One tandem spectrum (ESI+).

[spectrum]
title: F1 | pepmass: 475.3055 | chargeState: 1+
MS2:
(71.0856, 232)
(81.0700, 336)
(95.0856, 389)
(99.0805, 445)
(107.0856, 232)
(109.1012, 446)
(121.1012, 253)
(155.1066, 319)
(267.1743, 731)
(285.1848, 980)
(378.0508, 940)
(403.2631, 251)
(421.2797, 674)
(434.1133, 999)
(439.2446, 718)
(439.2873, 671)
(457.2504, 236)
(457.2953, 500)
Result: Ion formula probably C28H43O6+. Confidence 0.79. Retention time: 310 s.
Peak formulas, by exact mass: m/z 457.2953 C28H41O5+; m/z 403.2631 C28H35O2+; m/z 285.1848 C19H25O2+; m/z 267.1743 C19H23O+; m/z 155.1066 C9H15O2+; m/z 121.1012 C9H13+; m/z 109.1012 C8H13+; m/z 107.0856 C8H11+; m/z 99.0805 C6H11O+; m/z 95.0856 C7H11+; m/z 81.0700 C6H9+; m/z 71.0856 C5H11+

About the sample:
Source: Alternaria
Mass spectrometer: Q Exactive
Study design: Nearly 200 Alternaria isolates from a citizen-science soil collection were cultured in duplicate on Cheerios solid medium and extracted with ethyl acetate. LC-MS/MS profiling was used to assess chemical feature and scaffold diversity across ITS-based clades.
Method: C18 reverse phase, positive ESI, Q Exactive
Material: fungal culture extract
Time: 3 weeks
Extract: ethyl acetate
Title: Chemical and Genetic Fungal Diversity
